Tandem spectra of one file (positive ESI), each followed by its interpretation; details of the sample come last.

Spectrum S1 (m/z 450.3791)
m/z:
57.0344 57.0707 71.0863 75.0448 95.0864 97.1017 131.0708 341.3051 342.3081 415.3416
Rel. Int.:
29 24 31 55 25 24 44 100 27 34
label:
[C3H5O+] [C4H9+] [C5H11+] [C3H7O2+] [C7H11+] [C7H13+] [C6H11O3+] [C21H41O3+] - -
-> Tentatively 3-(2,3-Dihydroxypropoxy)-2-hydroxypropyl stearate, CCCCCCCCCCCCCCCCCC(=O)OCC(O)COCC(O)CO or a related isomer (C24H48O6, [M+NH4]+). Likely class: Glycerolipids. (p = 0.52). It comes off at 21.8 min. Energy setting: 30.
Candidates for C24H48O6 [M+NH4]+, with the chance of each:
0.43 3-(2,3-Dihydroxypropoxy)-2-hydroxypropyl stearate, CCCCCCCCCCCCCCCCCC(=O)OCC(O)COCC(O)CO
0.09 CCCCCCCCCCCCCCCCCC(=O)OC(CO)COCC(O)CO
0.05 CC(C)CCCCCCCCCCCCCCC(=O)OCC(O)COCC(O)CO
0.03 [2-(2,3-dihydroxypropoxy)-3-hydroxypropyl] octadecanoate, CCCCCCCCCCCCCCCCCC(=O)OCC(CO)OCC(O)CO
0.40 not listed

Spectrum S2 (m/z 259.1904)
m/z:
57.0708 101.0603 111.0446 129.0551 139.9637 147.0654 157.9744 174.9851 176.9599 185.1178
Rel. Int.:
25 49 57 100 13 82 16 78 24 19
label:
[C4H9+] [C5H9O2+] [C6H7O2+] [C6H9O3+] - [C6H11O4+] - - - [C10H17O3+ (C4H10O lost)]
-> Ion C14H27O4+, likely [M+H]+ of C14H26O4; structure open. Likely class: Fatty Acyls. (p = 0.96). It comes off at 21.9 min. Energy setting: 30.
Candidates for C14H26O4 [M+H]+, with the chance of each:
0.30 dibutyladipate, CCCCOC(=O)CCCCC(=O)OCCCC
0.19 Diisobutyl adipate, CC(C)COC(=O)CCCCC(=O)OCC(C)C
0.51 not listed

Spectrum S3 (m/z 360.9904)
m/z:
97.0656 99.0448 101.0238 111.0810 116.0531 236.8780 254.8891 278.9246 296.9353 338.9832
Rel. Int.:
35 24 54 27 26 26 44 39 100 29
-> Reads as inorganic or metal-containing ion. (p = 0.80). It comes off at 21.4 min. Energy setting: 30.

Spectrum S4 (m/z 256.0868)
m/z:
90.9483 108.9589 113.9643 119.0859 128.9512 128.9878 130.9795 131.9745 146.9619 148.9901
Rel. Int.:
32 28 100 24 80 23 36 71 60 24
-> Likely iron adduct ion: FeC10H20N2O2+. (p = 0.95). It comes off at 22.1 min. Energy setting: 30.

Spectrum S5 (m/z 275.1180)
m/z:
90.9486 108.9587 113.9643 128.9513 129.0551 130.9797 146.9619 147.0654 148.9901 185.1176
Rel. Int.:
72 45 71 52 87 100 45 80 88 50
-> Likely iron adduct ion: FeC11H25NO3+. (p = 0.91). It comes off at 21.6 min. Energy setting: 30.

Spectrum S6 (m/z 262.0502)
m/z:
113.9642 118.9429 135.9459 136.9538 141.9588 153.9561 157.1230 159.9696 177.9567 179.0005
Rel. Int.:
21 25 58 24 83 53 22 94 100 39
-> Reads as inorganic or metal-containing ion. (p = 0.80). It comes off at 22.1 min. Energy setting: 30.

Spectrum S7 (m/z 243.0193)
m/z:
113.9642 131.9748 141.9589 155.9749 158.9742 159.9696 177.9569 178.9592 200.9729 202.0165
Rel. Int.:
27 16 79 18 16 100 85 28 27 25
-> Reads as inorganic or metal-containing ion. (p = 0.80). It comes off at 21.3 min. Energy setting: 30.

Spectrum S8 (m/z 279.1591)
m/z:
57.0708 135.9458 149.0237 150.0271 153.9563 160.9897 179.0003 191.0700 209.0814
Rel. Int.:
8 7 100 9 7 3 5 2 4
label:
[C4H9+] - [C8H5O3+] - - - - - -
-> Ion C16H23O4+, likely [M+H]+ of C16H22O4; structure open. This spectrum alone may not be enough to confirm it. (p = 0.70). It comes off at 21.3 min. Energy setting: 30.
Candidates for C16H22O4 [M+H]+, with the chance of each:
0.30 Dibutyl phthalate, CCCCOC(=O)c1ccccc1C(=O)OCCCC
0.07 Diisobutyl phthalate, CC(C)COC(=O)c1ccccc1C(=O)OCC(C)C
0.63 not listed

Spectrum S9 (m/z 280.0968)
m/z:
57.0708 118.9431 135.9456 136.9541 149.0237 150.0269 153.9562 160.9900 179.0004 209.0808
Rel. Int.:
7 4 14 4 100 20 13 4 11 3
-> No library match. Ranked ion formulas (unconfirmed): C17H14NO3+ 0.40. It comes off at 22.0 min. Energy setting: 30.

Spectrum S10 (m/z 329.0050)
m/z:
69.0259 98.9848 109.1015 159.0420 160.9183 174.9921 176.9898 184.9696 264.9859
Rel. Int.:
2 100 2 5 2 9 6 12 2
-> Reads as inorganic or metal-containing ion. This scan alone may not settle the call. (p = 0.78). It comes off at 21.6 min. Energy setting: 30.

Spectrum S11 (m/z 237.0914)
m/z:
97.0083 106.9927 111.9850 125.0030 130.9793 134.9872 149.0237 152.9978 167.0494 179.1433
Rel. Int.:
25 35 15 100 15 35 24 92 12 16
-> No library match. Formula: undetermined. It comes off at 21.7 min. Energy setting: 30.

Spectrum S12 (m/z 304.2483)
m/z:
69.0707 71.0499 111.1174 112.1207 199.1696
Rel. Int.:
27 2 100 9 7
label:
[C5H9+] - [C8H15+] - [C12H23O2+]
-> Likely 2,2,4-Trimethyl-1,3-pentadienol diisobutyrate, CC(C)C(=O)OCC(C)(C)C(OC(=O)C(C)C)C(C)C (C16H30O4, [M+NH4]+). Likely class: Carboxylic acids and derivatives. (p = 0.87). It comes off at 21.8 min. Energy setting: 30.
Candidates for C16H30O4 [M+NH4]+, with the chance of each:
0.87 2,2,4-Trimethyl-1,3-pentadienol diisobutyrate, CC(C)C(=O)OCC(C)(C)C(OC(=O)C(C)C)C(C)C
0.04 (3-butanoyloxy-2,2,4-trimethylpentyl) butanoate, CCCC(=O)OCC(C)(C)C(OC(=O)CCC)C(C)C
0.09 not listed

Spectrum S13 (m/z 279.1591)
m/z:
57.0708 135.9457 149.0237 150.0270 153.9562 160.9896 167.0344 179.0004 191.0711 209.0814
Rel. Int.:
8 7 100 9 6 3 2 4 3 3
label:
[C4H9+] - [C8H5O3+] - - - - - - -
-> Tentatively Dibutyl phthalate, CCCCOC(=O)c1ccccc1C(=O)OCCCC or a related isomer (C16H22O4, [M+H]+). Likely class: Benzene and substituted derivatives. (p = 0.54). It comes off at 21.6 min. Energy setting: 30.
Candidates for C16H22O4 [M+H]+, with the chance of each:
0.54 Dibutyl phthalate, CCCCOC(=O)c1ccccc1C(=O)OCCCC
0.11 Diisobutyl phthalate, CC(C)COC(=O)c1ccccc1C(=O)OCC(C)C
0.35 not listed

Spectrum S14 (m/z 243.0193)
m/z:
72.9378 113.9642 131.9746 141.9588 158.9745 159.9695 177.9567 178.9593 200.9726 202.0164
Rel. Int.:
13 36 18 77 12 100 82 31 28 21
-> Reads as inorganic or metal-containing ion. (p = 0.80). It comes off at 21.7 min. Energy setting: 30.

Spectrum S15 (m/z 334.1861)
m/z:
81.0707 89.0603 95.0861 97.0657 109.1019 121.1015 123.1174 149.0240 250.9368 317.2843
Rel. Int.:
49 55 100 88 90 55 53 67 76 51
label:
[C6H9+] [C4H9O2+] [C7H11+] [C6H9O+] [C8H13+] [C9H13+] [C9H15+] [C8H5O3+] - -
-> Tentative composition C15H28NO7+. This spectrum alone may not be enough to confirm it. (p = 0.79) The spectrum may be mixed. It comes off at 21.3 min. Energy setting: 30.

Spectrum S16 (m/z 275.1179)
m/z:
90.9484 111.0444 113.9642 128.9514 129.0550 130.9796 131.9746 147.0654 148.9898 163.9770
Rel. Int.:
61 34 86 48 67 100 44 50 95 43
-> Likely iron adduct ion: FeC11H25NO3+. (p = 0.91). It comes off at 21.3 min. Energy setting: 30.

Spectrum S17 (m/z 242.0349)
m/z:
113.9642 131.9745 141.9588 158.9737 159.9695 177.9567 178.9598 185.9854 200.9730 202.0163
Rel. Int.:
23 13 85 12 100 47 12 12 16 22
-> Reads as inorganic or metal-containing ion. (p = 0.80). It comes off at 21.3 min. Energy setting: 30.

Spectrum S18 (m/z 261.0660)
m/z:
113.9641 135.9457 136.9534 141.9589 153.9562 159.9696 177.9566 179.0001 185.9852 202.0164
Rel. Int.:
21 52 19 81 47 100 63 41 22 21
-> Likely iron adduct ion: FeC9H19NO4+. (p = 0.83). It comes off at 21.5 min. Energy setting: 30.

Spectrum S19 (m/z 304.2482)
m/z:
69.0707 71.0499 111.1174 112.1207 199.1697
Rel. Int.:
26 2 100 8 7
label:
[C5H9+] - [C8H15+] - [C12H23O2+]
-> Likely 2,2,4-Trimethyl-1,3-pentadienol diisobutyrate, CC(C)C(=O)OCC(C)(C)C(OC(=O)C(C)C)C(C)C (C16H30O4, [M+NH4]+). Likely class: Carboxylic acids and derivatives. (p = 0.87). It comes off at 21.5 min. Energy setting: 30.
Candidates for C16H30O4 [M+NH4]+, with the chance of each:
0.87 2,2,4-Trimethyl-1,3-pentadienol diisobutyrate, CC(C)C(=O)OCC(C)(C)C(OC(=O)C(C)C)C(C)C
0.04 (3-butanoyloxy-2,2,4-trimethylpentyl) butanoate, CCCC(=O)OCC(C)(C)C(OC(=O)CCC)C(C)C
0.09 not listed

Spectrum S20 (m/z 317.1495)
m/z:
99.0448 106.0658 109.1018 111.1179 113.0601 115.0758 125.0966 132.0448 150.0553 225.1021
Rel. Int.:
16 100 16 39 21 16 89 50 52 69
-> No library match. Formula: undetermined. The spectrum may be mixed. It comes off at 21.4 min. Energy setting: 30.

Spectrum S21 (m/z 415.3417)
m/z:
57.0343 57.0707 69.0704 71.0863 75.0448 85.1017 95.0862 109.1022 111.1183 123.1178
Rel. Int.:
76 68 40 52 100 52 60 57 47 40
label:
[C3H5O+] [C4H9+] [C5H9+] [C5H11+] [C3H7O2+] [C6H13+] [C7H11+] [C8H13+] - [C9H15+]
-> Ion C24H47O5+, likely [M+H]+ of C24H46O5; structure open. Likely class: Glycerolipids. (p = 0.77). It comes off at 21.8 min. Energy setting: 30.
Candidates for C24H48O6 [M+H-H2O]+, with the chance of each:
0.11 3-(2,3-Dihydroxypropoxy)-2-hydroxypropyl stearate, CCCCCCCCCCCCCCCCCC(=O)OCC(O)COCC(O)CO
0.03 [2-(2,3-dihydroxypropoxy)-3-hydroxypropyl] octadecanoate, CCCCCCCCCCCCCCCCCC(=O)OCC(CO)OCC(O)CO
0.86 not listed

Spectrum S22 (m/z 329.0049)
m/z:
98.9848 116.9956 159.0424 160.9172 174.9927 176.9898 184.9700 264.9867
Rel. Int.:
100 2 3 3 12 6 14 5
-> Reads as inorganic or metal-containing ion. This scan alone may not settle the call. (p = 0.78). It comes off at 21.3 min. Energy setting: 30.

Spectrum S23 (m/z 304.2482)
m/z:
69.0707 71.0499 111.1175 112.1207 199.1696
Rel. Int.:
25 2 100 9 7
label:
[C5H9+] - [C8H15+] - [C12H23O2+]
-> Likely 2,2,4-Trimethyl-1,3-pentadienol diisobutyrate, CC(C)C(=O)OCC(C)(C)C(OC(=O)C(C)C)C(C)C (C16H30O4, [M+NH4]+). Likely class: Carboxylic acids and derivatives. (p = 0.87). It comes off at 22.1 min. Energy setting: 30.
Candidates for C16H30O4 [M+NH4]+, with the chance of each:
0.87 2,2,4-Trimethyl-1,3-pentadienol diisobutyrate, CC(C)C(=O)OCC(C)(C)C(OC(=O)C(C)C)C(C)C
0.04 (3-butanoyloxy-2,2,4-trimethylpentyl) butanoate, CCCC(=O)OCC(C)(C)C(OC(=O)CCC)C(C)C
0.09 not listed

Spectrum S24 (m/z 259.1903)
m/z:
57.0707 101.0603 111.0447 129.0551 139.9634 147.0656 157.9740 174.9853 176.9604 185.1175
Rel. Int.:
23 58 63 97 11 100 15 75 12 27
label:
[C4H9+] [C5H9O2+] [C6H7O2+] [C6H9O3+] - [C6H11O4+] - - - [C10H17O3+ (C4H10O lost)]
-> Ion C14H27O4+, likely [M+H]+ of C14H26O4; structure open. Likely class: Fatty Acyls. (p = 0.97). It comes off at 21.6 min. Energy setting: 30.
Candidates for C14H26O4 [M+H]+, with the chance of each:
0.30 dibutyladipate, CCCCOC(=O)CCCCC(=O)OCCCC
0.19 Diisobutyl adipate, CC(C)COC(=O)CCCCC(=O)OCC(C)C
0.51 not listed

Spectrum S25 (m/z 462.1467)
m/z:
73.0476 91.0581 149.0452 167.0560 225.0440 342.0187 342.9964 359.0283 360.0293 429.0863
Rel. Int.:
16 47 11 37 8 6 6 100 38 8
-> Reads as siloxane background ion. (p = 0.95). It comes off at 21.8 min. Energy setting: 30.

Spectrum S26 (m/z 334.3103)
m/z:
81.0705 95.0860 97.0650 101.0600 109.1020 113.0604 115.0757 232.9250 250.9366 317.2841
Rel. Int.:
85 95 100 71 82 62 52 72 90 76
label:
[C6H9+] [C7H11+] [C6H9O+] - [C8H13+] - - - - [C22H37O+ (NH3 lost)]
-> Tentative composition C22H40NO+. (p = 0.59) The spectrum may be mixed. It comes off at 21.4 min. Energy setting: 30.

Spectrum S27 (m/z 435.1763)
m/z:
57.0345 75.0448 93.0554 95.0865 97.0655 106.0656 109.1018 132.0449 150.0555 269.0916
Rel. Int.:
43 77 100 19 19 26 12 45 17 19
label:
[C3H5O+] [C3H7O2+] [C3H9O3+] [C7H11+] [C6H9O+] [C7H8N+] [C8H13+] [C8H6NO+] [C8H8NO2+] -
-> Tentative composition C21H27N2O8+. (p = 0.63). It comes off at 21.8 min. Energy setting: 30.
Candidates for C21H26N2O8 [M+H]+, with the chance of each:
0.18 O=C(Nc1ccc(Cc2ccc(NC(=O)OCC(O)CO)cc2)cc1)OCC(O)CO (in silico)
0.82 not listed

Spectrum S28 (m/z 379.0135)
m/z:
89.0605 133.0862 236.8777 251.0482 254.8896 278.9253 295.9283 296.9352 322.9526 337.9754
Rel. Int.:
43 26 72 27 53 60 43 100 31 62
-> Reads as inorganic or metal-containing ion. (p = 0.80). It comes off at 22.0 min. Energy setting: 30.

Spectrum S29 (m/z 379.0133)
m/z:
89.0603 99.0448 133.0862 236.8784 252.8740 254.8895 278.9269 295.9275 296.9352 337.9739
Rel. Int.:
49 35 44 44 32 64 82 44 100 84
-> Reads as inorganic or metal-containing ion. (p = 0.80). It comes off at 21.7 min. Energy setting: 30.

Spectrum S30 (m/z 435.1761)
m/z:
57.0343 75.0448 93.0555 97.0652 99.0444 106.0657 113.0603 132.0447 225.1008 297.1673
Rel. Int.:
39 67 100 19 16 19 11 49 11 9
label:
[C3H5O+] [C3H7O2+] [C3H9O3+] [C6H9O+] [C5H7O2+] [C7H8N+] [C6H9O2+] [C8H6NO+] [C11H15NO4+•] -
-> Tentative composition C21H27N2O8+. (p = 0.63). It comes off at 22.1 min. Energy setting: 30.
Candidates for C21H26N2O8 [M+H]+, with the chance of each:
0.18 O=C(Nc1ccc(Cc2ccc(NC(=O)OCC(O)CO)cc2)cc1)OCC(O)CO (in silico)
0.82 not listed

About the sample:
Organism listed for the study: Reticulitermes speratus
Acquired on: Q Exactive
This injection: isolate: KF_MT552; organism: Reticulitermes speratus; tissue: King food
Repository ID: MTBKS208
